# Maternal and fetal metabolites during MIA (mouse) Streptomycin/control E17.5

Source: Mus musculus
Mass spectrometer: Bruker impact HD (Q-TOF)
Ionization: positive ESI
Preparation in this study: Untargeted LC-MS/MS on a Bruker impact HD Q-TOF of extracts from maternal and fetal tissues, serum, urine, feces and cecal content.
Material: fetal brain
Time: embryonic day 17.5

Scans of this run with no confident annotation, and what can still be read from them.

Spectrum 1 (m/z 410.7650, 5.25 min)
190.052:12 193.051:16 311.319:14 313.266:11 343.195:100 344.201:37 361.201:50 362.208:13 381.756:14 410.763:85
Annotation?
Unknown.

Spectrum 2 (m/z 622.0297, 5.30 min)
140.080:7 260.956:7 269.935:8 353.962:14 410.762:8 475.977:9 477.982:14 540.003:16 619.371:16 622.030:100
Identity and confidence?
Precursor loses C6H10O4 to 475.977.

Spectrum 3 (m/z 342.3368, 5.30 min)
120.092:10 178.099:11 240.280:12 257.898:10 276.977:12 277.226:10 283.267:100[C18H35O2+ loss of C3H9N] 283.305:10 284.269:34 342.340:94[C21H44NO2+ precursor]
Which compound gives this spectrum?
Ion formula probably C21H44NO2+. (p = 0.54).
Possible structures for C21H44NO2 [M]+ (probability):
  0.15 hexadecanoylcholine, CCCCCCCCCCCCCCCC(=O)OCC[N+](C)(C)C
  0.85 something else

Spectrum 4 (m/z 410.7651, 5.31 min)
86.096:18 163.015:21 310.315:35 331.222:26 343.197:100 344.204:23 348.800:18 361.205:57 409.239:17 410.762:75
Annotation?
Small ions: 86.096 C5H12N+.

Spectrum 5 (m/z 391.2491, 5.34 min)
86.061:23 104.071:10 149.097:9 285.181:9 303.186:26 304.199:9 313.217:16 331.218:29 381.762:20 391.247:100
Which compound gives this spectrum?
Small ions: 104.071 C4H10NO2+, 86.061 C4H8NO+.

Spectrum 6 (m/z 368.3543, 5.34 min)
111.126:6 259.203:7 273.185:6 277.207:7 305.210:7 307.066:6 309.280:78[C20H37O2+ loss of C3H9N] 310.281:26 323.220:6 368.355:100[C23H46NO2+ precursor]
Annotation?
Ion formula probably C23H46NO2+. (p = 0.56)

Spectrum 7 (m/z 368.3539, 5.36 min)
85.063:4 131.087:5[C10H11+] 151.151:5 226.021:8 273.174:8 277.227:5 309.240:5 309.280:100[C20H37O2+ loss of C3H9N] 310.288:18 368.355:57[C23H46NO2+ precursor]
What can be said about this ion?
Ion C23H46NO2+, likely [M]+ of C23H46NO2; structure open. (p = 0.74)

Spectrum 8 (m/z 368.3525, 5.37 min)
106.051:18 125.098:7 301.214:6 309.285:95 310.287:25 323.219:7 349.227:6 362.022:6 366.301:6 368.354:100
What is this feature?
Ion C23H46NO2+, likely [M]+ of C23H46NO2; structure open.

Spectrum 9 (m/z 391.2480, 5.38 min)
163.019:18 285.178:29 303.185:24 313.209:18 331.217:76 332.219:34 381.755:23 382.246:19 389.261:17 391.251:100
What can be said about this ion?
No confident match or formula.

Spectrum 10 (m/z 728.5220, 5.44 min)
146.984:31[C4H4O4P+] 184.075:82[C5H15NO4P+] 523.484:15 524.477:7 545.448:6 669.448:9[C37H66O8P+ loss of C3H9N] 720.318:6 725.514:9 726.007:9 728.524:100[C40H75NO8P+ precursor]
Identity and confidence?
Ion C40H75NO8P+, likely [M+H]+ of C40H74NO8P; structure open. (p = 0.74)

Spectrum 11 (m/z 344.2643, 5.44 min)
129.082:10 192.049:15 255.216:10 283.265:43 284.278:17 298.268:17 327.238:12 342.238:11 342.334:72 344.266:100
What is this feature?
Precursor loses NH3 to 327.238.

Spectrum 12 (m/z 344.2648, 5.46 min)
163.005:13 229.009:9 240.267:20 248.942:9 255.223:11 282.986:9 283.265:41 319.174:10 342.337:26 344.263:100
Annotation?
Unassigned.

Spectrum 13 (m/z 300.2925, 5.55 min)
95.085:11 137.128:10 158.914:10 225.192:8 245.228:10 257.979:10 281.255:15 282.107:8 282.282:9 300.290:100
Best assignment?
Ion formula probably C18H38NO2+. A better scan would help confirm this.

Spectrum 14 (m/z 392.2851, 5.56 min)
126.022:100[C2H8NO3S+] 267.268:21[C18H35O+] 285.172:27 303.188:78 304.188:21 313.205:35 331.218:71 372.734:29 381.760:31 392.288:60[C20H42NO4S+ precursor]
Identity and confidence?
Tentatively Tau-C18:0, CCCCCCCCCCCCCCCCCC(=O)NCCS(=O)(=O)O or a related isomer (C20H41NO4S, [M+H]+). Likely class: Fatty Acyls. A better scan would help confirm this. (p = 0.69).
Possible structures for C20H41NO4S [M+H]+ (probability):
  0.46 Tau-C18:0, CCCCCCCCCCCCCCCCCC(=O)NCCS(=O)(=O)O
  0.54 something else

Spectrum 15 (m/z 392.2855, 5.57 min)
86.097:9[C5H12N+] 126.024:100[C2H8NO3S+] 128.019:10[C5H6NOS+] 293.170:9 303.187:42 321.190:9 331.213:33 332.226:23[C17H34NO3S+ loss of C3H8O] 381.749:23 392.283:37[C20H42NO4S+ precursor]
Which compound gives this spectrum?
Tentatively Tau-C18:0, CCCCCCCCCCCCCCCCCC(=O)NCCS(=O)(=O)O or a related isomer (C20H41NO4S, [M+H]+). Likely class: Fatty Acyls. A better scan would help confirm this. (p = 0.54).
Possible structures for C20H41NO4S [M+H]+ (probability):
  0.54 Tau-C18:0, CCCCCCCCCCCCCCCCCC(=O)NCCS(=O)(=O)O
  0.46 something else

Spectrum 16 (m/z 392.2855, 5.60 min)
123.119:9[C9H15+] 126.023:100[C2H8NO3S+] 285.175:17 303.185:42 313.209:19 331.215:51 381.752:19 382.256:11 382.790:9 392.289:32[C20H42NO4S+ precursor]
Which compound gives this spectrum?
Tentatively Tau-C18:0, CCCCCCCCCCCCCCCCCC(=O)NCCS(=O)(=O)O or a related isomer (C20H41NO4S, [M+H]+). Likely class: Fatty Acyls. A better scan would help confirm this. (p = 0.69).
Possible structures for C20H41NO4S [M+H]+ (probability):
  0.46 Tau-C18:0, CCCCCCCCCCCCCCCCCC(=O)NCCS(=O)(=O)O
  0.54 something else

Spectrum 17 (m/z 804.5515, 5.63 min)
125.002:11[C2H6O4P+] 184.076:100 185.077:6 599.487:7 621.489:20 622.489:8 745.453:21 746.483:10[C42H69NO8P+ loss of C4H10] 801.545:7 804.553:45[C46H79NO8P+ precursor]
What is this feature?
Ion C46H79NO8P+, likely [M+H]+ of C46H78NO8P; structure open. Likely class: Glycerophospholipids. (p = 0.91)

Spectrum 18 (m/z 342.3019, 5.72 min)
86.061:45[C4H8NO+] 104.073:32[C4H10NO2+] 217.102:6 247.084:8 255.990:4 266.936:4 283.258:10 289.098:4 305.280:4 342.302:100[C20H40NO3+ precursor]
Annotation?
[M+H]+ of C20H39NO3; probably GABA-C16:0, CCCCCCCCCCCCCCCC(=O)NCCCC(=O)O or a near isomer. (p = 0.71).
Possible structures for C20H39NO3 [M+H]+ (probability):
  0.71 GABA-C16:0, CCCCCCCCCCCCCCCC(=O)NCCCC(=O)O
  0.29 something else

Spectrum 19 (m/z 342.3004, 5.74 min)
86.060:100[C4H8NO+] 95.089:11 104.072:63[C4H10NO2+] 105.038:6 109.101:8[C8H13+] 123.861:7 240.238:5 283.263:6[C18H35O2+ loss of C2H5NO] 311.203:7 342.304:45[C20H40NO3+ precursor]
Annotation?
Ion C20H40NO3+, likely [M+H]+ of C20H39NO3; structure open. A better scan would help confirm this. (p = 0.72).
Possible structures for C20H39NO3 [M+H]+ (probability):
  0.25 GABA-C16:0, CCCCCCCCCCCCCCCC(=O)NCCCC(=O)O
  0.75 something else

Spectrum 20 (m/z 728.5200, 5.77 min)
125.002:4 146.984:23 184.075:100 478.330:4 523.469:8 545.460:9 669.444:15[C35H67NaO8P+ loss of C3H9N] 725.508:9 726.521:5 728.519:65[C38H76NNaO8P+ precursor]
What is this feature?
Ion formula probably C38H76NNaO8P+. Likely class: Glycerophospholipids. (p = 0.87)

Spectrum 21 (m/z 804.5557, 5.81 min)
125.002:21[C2H6O4P+] 146.984:34[C4H4O4P+] 184.074:100[C5H15NO4P+] 523.464:8 599.515:10 621.486:57 622.488:17 745.486:15[C43H70O8P+ loss of C3H9N] 746.475:21[C42H69NO8P+ loss of C4H10] 804.556:74[C46H79NO8P+ precursor]
What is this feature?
Probably PC 38:7, C46H78NO8P, as [M+H]+. (p = 0.83)

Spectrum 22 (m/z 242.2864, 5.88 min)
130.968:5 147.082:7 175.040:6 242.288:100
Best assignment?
Ion formula probably C16H36N+.

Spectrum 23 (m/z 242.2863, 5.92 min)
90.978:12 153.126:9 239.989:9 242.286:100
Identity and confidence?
Ion formula probably C16H36N+.

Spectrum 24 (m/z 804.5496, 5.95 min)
125.007:9 146.982:25 184.075:73 450.307:7 599.509:8[C39H67O4+] 621.488:24 622.492:21 745.486:22[C43H70O8P+ loss of C3H9N] 746.482:12[C42H69NO8P+ loss of C4H10] 804.555:100[C46H79NO8P+ precursor]
Annotation?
Tentatively the lipid PC 38:7 (C46H78NO8P, [M+H]+). (p = 0.58)

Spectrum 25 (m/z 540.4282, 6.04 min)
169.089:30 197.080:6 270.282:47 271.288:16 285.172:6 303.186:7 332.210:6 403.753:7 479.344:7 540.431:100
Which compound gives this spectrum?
Tentative formulas, best first: C31H58NO6+ (score 0.34, explains 54%).

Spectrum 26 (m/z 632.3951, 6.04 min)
85.102:13[C6H13+] 130.030:17 144.014:16[CH6NO7+] 234.046:24[C8H12NO5S+] 264.271:14[C18H34N+] 399.080:13 410.770:15 503.354:17[C26H51N2O5S+] 557.355:19[C30H53O7S+ loss of CH5N3O] 632.397:100[C31H58N3O8S+ precursor]
What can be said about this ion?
Ion C31H58N3O8S+, likely [M+H]+ of C31H57N3O8S; structure open. A better scan would help confirm this. (p = 0.86).
Possible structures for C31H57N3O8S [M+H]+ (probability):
  0.18 CCCCCCCCCCCCCCCCCCOC(=O)CCSCC(NC(=O)CCC(N)C(=O)O)C(=O)NCC(=O)O (in silico)
  0.82 something else

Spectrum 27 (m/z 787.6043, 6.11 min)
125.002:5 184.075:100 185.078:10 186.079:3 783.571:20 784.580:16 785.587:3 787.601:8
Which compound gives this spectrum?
Ion formula probably C44H85NO8P+. What was isolated is the M+1 isotope of that ion. (p = 0.81)

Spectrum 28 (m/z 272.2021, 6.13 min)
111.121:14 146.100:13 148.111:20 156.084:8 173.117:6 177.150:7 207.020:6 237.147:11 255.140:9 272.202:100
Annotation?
Ion formula probably C18H26NO+. A better scan would help confirm this.

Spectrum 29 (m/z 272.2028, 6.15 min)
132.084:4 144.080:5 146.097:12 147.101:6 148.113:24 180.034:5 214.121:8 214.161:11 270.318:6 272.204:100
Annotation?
Ion formula probably C18H26NO+. A better scan would help confirm this.

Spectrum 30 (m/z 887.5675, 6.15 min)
184.073:7 267.274:8 339.292:5[C21H39O3+] 341.302:16 342.316:9 361.282:6 627.536:100 628.541:48 629.544:13 701.556:7
What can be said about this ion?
Probably PI 38:4, C47H83O13P, as [M+H]+. (p = 0.74)

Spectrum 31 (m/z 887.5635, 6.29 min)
203.183:8 341.309:11[C21H41O3+] 342.309:6 478.331:6 627.537:100 628.538:36 629.537:6 702.556:5 818.476:5 887.559:5
Annotation?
Ion C47H84O13P+, likely [M+H]+ of C47H83O13P; structure open. Likely class: Glycerophospholipids. (p = 0.89)

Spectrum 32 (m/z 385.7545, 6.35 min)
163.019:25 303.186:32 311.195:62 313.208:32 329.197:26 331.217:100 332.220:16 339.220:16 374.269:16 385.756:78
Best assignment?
No annotation.

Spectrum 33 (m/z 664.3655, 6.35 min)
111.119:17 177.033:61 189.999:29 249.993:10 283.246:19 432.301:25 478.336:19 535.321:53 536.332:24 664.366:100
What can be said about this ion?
Precursor loses C5H7NO3 to 535.321. Small ions: 111.119 C8H15+.

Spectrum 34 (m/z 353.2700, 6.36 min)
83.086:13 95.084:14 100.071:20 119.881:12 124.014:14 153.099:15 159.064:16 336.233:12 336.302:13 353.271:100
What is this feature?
Ion formula probably C19H38NaO4+. Another ion of the same compound would help confirm this.
